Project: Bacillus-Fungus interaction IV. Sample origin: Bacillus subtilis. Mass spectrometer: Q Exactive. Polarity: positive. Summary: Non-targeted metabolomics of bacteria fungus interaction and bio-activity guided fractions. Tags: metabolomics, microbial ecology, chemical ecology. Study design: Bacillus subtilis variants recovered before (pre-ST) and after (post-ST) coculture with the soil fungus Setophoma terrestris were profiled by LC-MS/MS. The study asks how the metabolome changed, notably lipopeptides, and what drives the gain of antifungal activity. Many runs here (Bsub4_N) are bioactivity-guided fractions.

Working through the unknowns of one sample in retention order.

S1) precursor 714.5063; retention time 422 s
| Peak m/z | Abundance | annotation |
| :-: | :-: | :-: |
| 81.0702 | 20 | C6H9+ |
| 83.0857 | 9 | C6H11+ |
| 85.1016 | 10 | C6H13+ |
| 91.9030 | 6 |  |
| 95.0857 | 28 | C7H11+ |
| 97.1007 | 9 | C7H13+ |
| 109.1014 | 12 | C8H13+ |
| 111.1173 | 4 | C8H15+ |
| 120.9662 | 100 |  |
| 123.1169 | 7 | C9H15+ |
| 137.1326 | 9 | C10H17+ |
| 164.0087 | 93 | C2H8NNaO4P+ |
| 178.0245 | 11 | C3H10NNaO4P+ |
| 323.0877 | 4 | C10H21NaO8P+ |
| 401.2077 | 6 | C18H35NaO6P+ |
| 523.4748 | 7 |  |
| 524.4761 | 6 |  |
| 525.4777 | 32 |  |
| 537.4861 | 42 | C32H66NaO4+ (loss of C5H8NO4P) |
| 551.5026 | 34 |  |
| 559.4719 | 41 |  |
| 573.4851 | 39 | C35H66NaO4+ (loss of C2H8NO4P) |
| 657.4467 | 49 | C34H67NaO8P+ (loss of C3H7N) |
| 671.4601 | 25 |  |
| 678.8688 | 4 |  |
| 714.5066 | 48 | C37H74NNaO8P+ (precursor) |
-> Ion formula C37H74NNaO8P+; adduct and structure open. Likely class: Glycerophospholipids. (p = 0.97)

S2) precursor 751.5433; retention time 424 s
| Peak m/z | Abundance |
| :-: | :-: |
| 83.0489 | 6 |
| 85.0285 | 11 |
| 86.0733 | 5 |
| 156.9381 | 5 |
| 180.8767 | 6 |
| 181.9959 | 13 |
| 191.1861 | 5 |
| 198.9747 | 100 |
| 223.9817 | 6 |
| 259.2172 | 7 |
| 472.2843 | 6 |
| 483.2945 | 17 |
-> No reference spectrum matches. Formula: undetermined. Small ions: 85.0285 C4H5O2+, 83.0489 C5H7O+.

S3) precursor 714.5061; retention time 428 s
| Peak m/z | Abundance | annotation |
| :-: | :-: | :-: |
| 81.0701 | 18 | C6H9+ |
| 83.0859 | 10 | C6H11+ |
| 85.1014 | 13 | C6H13+ |
| 91.9049 | 7 |  |
| 95.0856 | 22 | C7H11+ |
| 97.1008 | 7 | C7H13+ |
| 109.1016 | 11 | C8H13+ |
| 111.1173 | 8 | C8H15+ |
| 120.9663 | 100 |  |
| 123.1170 | 10 | C9H15+ |
| 137.1323 | 6 | C10H17+ |
| 145.9972 | 4 | C2H6NNaO3P+ |
| 164.0086 | 85 | C2H8NNaO4P+ |
| 178.0242 | 13 | C3H10NNaO4P+ |
| 401.2084 | 7 |  |
| 413.2506 | 4 |  |
| 525.4769 | 26 |  |
| 537.4861 | 32 | C32H66NaO4+ (loss of C5H8NO4P) |
| 551.5050 | 31 | C35H67O4+ (loss of C2H7NNaO4P) |
| 559.4680 | 39 |  |
| 573.4843 | 30 | C35H66NaO4+ (loss of C2H8NO4P) |
| 657.4466 | 37 | C34H67NaO8P+ (loss of C3H7N) |
| 671.4641 | 26 | C35H69NaO8P+ (loss of C2H5N) |
| 714.5007 | 40 | C37H74NNaO8P+ (precursor) |
-> Ion formula C37H74NNaO8P+; adduct and structure open. (p = 0.97)

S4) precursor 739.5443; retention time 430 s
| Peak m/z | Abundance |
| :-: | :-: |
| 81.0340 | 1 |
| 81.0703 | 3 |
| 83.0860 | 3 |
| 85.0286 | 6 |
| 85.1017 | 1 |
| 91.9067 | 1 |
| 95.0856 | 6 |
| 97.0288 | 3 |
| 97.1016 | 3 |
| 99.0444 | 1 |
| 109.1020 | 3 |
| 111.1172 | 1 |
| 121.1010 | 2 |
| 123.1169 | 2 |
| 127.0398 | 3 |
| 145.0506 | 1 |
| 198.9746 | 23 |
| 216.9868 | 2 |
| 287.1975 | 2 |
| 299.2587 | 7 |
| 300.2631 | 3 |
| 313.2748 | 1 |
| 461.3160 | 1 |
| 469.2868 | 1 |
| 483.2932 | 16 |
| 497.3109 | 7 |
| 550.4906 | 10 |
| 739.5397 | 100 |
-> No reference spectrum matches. Formula: undetermined. Small ions: 123.1169 C9H15+, 121.1010 C9H13+, 111.1172 C8H15+, 99.0444 C5H7O2+, 97.1016 C7H13+, 97.0288 C5H5O2+, 95.0856 C7H11+, 85.1017 C6H13+, 85.0286 C4H5O2+, 83.0860 C6H11+, 81.0703 C6H9+, 81.0340 C5H5O+.

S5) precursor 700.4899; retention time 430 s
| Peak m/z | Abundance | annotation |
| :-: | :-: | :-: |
| 81.0701 | 15 | C6H9+ |
| 83.0859 | 12 | C6H11+ |
| 85.1013 | 11 | C6H13+ |
| 95.0860 | 28 | C7H11+ |
| 97.1015 | 8 | C7H13+ |
| 109.1013 | 14 | C8H13+ |
| 111.1171 | 9 | C8H15+ |
| 120.9663 | 100 |  |
| 123.1170 | 9 | C9H15+ |
| 125.1330 | 7 | C9H17+ |
| 164.0087 | 65 | C2H8NNaO4P+ |
| 178.0236 | 14 | C3H10NNaO4P+ |
| 332.0446 | 6 |  |
| 401.2073 | 11 | C18H35NaO6P+ |
| 413.1902 | 5 |  |
| 523.4727 | 70 | C33H63O4+ (loss of C3H9NNaO4P) |
| 537.4857 | 28 | C32H66NaO4+ (loss of C4H6NO4P) |
| 545.4549 | 73 | C33H62NaO4+ (loss of C3H10NO4P) |
| 559.4720 | 26 | C34H64NaO4+ (loss of C2H8NO4P) |
| 643.4323 | 58 | C33H65NaO8P+ (loss of C3H7N) |
| 646.1445 | 4 |  |
| 657.4500 | 15 |  |
| 700.4872 | 35 | C36H72NNaO8P+ (precursor) |
-> Ion formula C36H72NNaO8P+; adduct and structure open. Likely class: Glycerophospholipids. (p = 0.97)

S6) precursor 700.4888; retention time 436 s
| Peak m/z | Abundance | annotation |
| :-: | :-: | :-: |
| 81.0700 | 13 | C6H9+ |
| 83.0731 | 6 |  |
| 91.9031 | 9 |  |
| 95.0857 | 18 | C7H11+ |
| 109.1016 | 10 | C8H13+ |
| 120.9663 | 100 |  |
| 123.1164 | 7 | C9H15+ |
| 164.0086 | 66 | C2H8NNaO4P+ |
| 178.0239 | 16 | C3H10NNaO4P+ |
| 264.7635 | 5 |  |
| 408.2948 | 6 |  |
| 523.4728 | 49 | C33H63O4+ (loss of C3H9NNaO4P) |
| 537.4882 | 20 | C34H65O4+ (loss of C2H7NNaO4P) |
| 545.4556 | 36 |  |
| 559.4706 | 21 | C34H64NaO4+ (loss of C2H8NO4P) |
| 643.4324 | 45 | C33H65NaO8P+ (loss of C3H7N) |
| 657.4470 | 17 | C34H67NaO8P+ (loss of C2H5N) |
| 700.4897 | 25 | C36H72NNaO8P+ (precursor) |
-> Ion formula C36H72NNaO8P+; adduct and structure open. Likely class: Glycerophospholipids. (p = 0.97)

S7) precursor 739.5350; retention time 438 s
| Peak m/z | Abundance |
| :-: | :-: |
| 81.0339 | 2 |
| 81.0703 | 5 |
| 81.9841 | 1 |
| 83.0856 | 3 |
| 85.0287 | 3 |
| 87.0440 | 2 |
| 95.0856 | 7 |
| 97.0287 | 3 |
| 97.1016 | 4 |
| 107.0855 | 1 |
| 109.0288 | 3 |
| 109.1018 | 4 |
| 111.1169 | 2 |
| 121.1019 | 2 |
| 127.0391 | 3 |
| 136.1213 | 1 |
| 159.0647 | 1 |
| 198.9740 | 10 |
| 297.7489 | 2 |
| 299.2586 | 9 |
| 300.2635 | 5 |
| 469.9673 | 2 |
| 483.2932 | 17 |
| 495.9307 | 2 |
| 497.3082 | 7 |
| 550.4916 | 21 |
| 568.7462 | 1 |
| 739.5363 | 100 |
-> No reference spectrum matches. Formula: undetermined. Small ions: 127.0391 C6H7O3+, 121.1019 C9H13+, 111.1169 C8H15+, 109.1018 C8H13+, 109.0288 C6H5O2+, 107.0855 C8H11+, 97.1016 C7H13+, 97.0287 C5H5O2+, 95.0856 C7H11+, 87.0440 C4H7O2+, 85.0287 C4H5O2+, 83.0856 C6H11+, 81.0703 C6H9+, 81.0339 C5H5O+.

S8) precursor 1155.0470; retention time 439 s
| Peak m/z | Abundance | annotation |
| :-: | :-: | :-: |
| 81.0703 | 9 | C6H9+ |
| 83.0859 | 9 | C6H11+ |
| 85.1014 | 6 | C6H13+ |
| 95.0857 | 19 | C7H11+ |
| 97.1013 | 9 | C7H13+ |
| 109.1015 | 7 | C8H13+ |
| 111.1172 | 4 | C8H15+ |
| 123.1168 | 6 | C9H15+ |
| 137.1329 | 5 | C10H17+ |
| 299.2586 | 100 | C18H35O3+ |
| 327.2900 | 88 | C20H39O3+ |
| 551.5046 | 74 |  |
-> Best ion formula, uncertain: C70H140NO10+.

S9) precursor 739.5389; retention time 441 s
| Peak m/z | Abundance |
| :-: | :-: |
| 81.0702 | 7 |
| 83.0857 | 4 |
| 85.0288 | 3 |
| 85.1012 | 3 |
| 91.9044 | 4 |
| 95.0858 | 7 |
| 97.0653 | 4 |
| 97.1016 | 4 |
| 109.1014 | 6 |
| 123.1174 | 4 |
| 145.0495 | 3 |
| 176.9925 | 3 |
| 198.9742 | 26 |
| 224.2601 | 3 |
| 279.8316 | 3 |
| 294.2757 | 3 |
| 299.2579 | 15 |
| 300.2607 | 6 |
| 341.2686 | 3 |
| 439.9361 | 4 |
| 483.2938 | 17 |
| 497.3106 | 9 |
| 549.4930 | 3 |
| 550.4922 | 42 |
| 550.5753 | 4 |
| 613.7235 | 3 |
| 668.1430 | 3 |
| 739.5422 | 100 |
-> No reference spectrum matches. Formula: undetermined. Small ions: 123.1174 C9H15+, 109.1014 C8H13+, 97.1016 C7H13+, 97.0653 C6H9O+, 95.0858 C7H11+, 85.1012 C6H13+, 85.0288 C4H5O2+, 83.0857 C6H11+, 81.0702 C6H9+.

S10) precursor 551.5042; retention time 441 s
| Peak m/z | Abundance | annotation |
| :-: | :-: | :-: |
| 81.0703 | 28 | C6H9+ |
| 83.0857 | 21 | C6H11+ |
| 85.1015 | 16 | C6H13+ |
| 91.9056 | 8 |  |
| 95.0858 | 43 | C7H11+ |
| 97.1014 | 17 | C7H13+ |
| 109.1015 | 24 | C8H13+ |
| 111.1170 | 9 | C8H15+ |
| 115.1430 | 3 |  |
| 123.1172 | 17 | C9H15+ |
| 125.1325 | 4 | C9H17+ |
| 137.1325 | 8 | C10H17+ |
| 151.1486 | 3 | C11H19+ |
| 236.9236 | 3 |  |
| 320.0685 | 3 |  |
| 509.4967 | 3 |  |
| 551.5033 | 100 | C35H67O4+ (precursor) |
-> Best ion formula, uncertain: C35H67O4+. Likely class: Glycerolipids. (p = 0.70)

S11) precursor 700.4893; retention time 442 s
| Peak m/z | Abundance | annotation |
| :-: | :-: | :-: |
| 81.0701 | 22 | C6H9+ |
| 83.0858 | 9 | C6H11+ |
| 85.1014 | 5 | C6H13+ |
| 91.9050 | 5 |  |
| 95.0855 | 21 | C7H11+ |
| 97.1012 | 6 | C7H13+ |
| 109.1014 | 18 | C8H13+ |
| 111.1168 | 7 | C8H15+ |
| 120.9662 | 100 |  |
| 123.1167 | 9 | C9H15+ |
| 164.0086 | 64 | C2H8NNaO4P+ |
| 178.0240 | 17 | C3H10NNaO4P+ |
| 401.2065 | 5 | C18H35NaO6P+ |
| 523.4728 | 47 | C33H63O4+ (loss of C3H9NNaO4P) |
| 537.4906 | 26 |  |
| 545.4540 | 45 | C33H62NaO4+ (loss of C3H10NO4P) |
| 559.4715 | 22 | C34H64NaO4+ (loss of C2H8NO4P) |
| 643.4308 | 59 | C33H65NaO8P+ (loss of C3H7N) |
| 657.4480 | 16 | C34H67NaO8P+ (loss of C2H5N) |
| 700.4901 | 29 | C36H72NNaO8P+ (precursor) |
-> Ion formula C36H72NNaO8P+; adduct and structure open. Likely class: Glycerophospholipids. (p = 0.97)

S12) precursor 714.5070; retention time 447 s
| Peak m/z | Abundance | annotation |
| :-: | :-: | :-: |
| 81.0701 | 16 | C6H9+ |
| 83.0859 | 12 | C6H11+ |
| 85.1016 | 6 | C6H13+ |
| 91.9015 | 5 |  |
| 91.9065 | 5 |  |
| 95.0858 | 19 | C7H11+ |
| 97.1012 | 8 | C7H13+ |
| 109.1014 | 10 | C8H13+ |
| 111.1170 | 7 | C8H15+ |
| 120.9663 | 100 |  |
| 123.1171 | 11 | C9H15+ |
| 137.1331 | 4 | C10H17+ |
| 145.9982 | 4 | C2H6NNaO3P+ |
| 164.0087 | 96 | C2H8NNaO4P+ |
| 178.0246 | 14 | C3H10NNaO4P+ |
| 523.4708 | 6 | C31H64NaO4+ (loss of C6H10NO4P) |
| 524.4756 | 6 |  |
| 525.4788 | 17 |  |
| 537.4885 | 31 | C34H65O4+ (loss of C3H9NNaO4P) |
| 551.5039 | 30 | C35H67O4+ (loss of C2H7NNaO4P) |
| 559.4698 | 39 | C34H64NaO4+ (loss of C3H10NO4P) |
| 573.4859 | 28 | C35H66NaO4+ (loss of C2H8NO4P) |
| 657.4457 | 30 | C34H67NaO8P+ (loss of C3H7N) |
| 671.4612 | 21 | C35H69NaO8P+ (loss of C2H5N) |
| 714.5039 | 32 | C37H74NNaO8P+ (precursor) |
-> Ion formula C37H74NNaO8P+; adduct and structure open. Likely class: Glycerophospholipids. (p = 0.97)

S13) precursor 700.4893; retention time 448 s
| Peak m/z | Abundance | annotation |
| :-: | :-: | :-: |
| 81.0700 | 18 | C6H9+ |
| 83.0858 | 11 | C6H11+ |
| 85.1015 | 8 | C6H13+ |
| 95.0858 | 29 | C7H11+ |
| 97.1015 | 11 | C7H13+ |
| 109.1015 | 14 | C8H13+ |
| 109.9614 | 4 |  |
| 111.1170 | 7 | C8H15+ |
| 120.9663 | 100 |  |
| 123.1171 | 7 | C9H15+ |
| 137.1328 | 9 | C10H17+ |
| 164.0087 | 69 | C2H8NNaO4P+ |
| 178.0243 | 17 | C3H10NNaO4P+ |
| 401.2090 | 12 |  |
| 523.4733 | 62 | C33H63O4+ (loss of C3H9NNaO4P) |
| 537.4871 | 25 |  |
| 545.4552 | 58 |  |
| 559.4684 | 26 | C34H64NaO4+ (loss of C2H8NO4P) |
| 643.4317 | 60 | C33H65NaO8P+ (loss of C3H7N) |
| 657.4432 | 17 |  |
| 700.4890 | 39 | C36H72NNaO8P+ (precursor) |
-> Ion formula C36H72NNaO8P+; adduct and structure open. Likely class: Glycerophospholipids. (p = 0.97)

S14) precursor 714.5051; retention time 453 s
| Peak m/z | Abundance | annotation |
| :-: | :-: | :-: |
| 81.0703 | 17 | C6H9+ |
| 83.0860 | 14 | C6H11+ |
| 85.1016 | 8 | C6H13+ |
| 91.9026 | 4 |  |
| 95.0856 | 23 | C7H11+ |
| 97.1016 | 9 | C7H13+ |
| 109.1013 | 14 | C8H13+ |
| 111.1173 | 7 | C8H15+ |
| 120.9663 | 100 |  |
| 164.0087 | 81 | C2H8NNaO4P+ |
| 178.0238 | 7 | C3H10NNaO4P+ |
| 299.2591 | 5 | C18H35O3+ |
| 401.2111 | 5 |  |
| 525.4823 | 24 |  |
| 537.4880 | 34 |  |
| 551.5017 | 29 | C33H68NaO4+ (loss of C4H6NO4P) |
| 559.4714 | 35 |  |
| 573.4885 | 35 |  |
| 632.0767 | 4 |  |
| 657.4473 | 39 | C34H67NaO8P+ (loss of C3H7N) |
| 671.4627 | 23 | C35H69NaO8P+ (loss of C2H5N) |
| 714.5065 | 34 | C37H74NNaO8P+ (precursor) |
-> Ion formula C37H74NNaO8P+; adduct and structure open. Likely class: Glycerophospholipids. (p = 0.97)

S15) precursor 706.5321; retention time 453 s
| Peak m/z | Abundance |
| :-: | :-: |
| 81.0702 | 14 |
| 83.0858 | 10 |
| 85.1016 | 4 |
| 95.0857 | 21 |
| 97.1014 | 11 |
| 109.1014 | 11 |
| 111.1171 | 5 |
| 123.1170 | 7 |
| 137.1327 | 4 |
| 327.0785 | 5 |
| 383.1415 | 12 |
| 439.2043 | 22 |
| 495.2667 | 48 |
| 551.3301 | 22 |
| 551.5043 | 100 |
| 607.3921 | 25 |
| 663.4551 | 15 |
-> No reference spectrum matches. Formula: undetermined. Small ions: 123.1170 C9H15+, 109.1014 C8H13+, 97.1014 C7H13+, 95.0857 C7H11+, 83.0858 C6H11+, 81.0702 C6H9+.
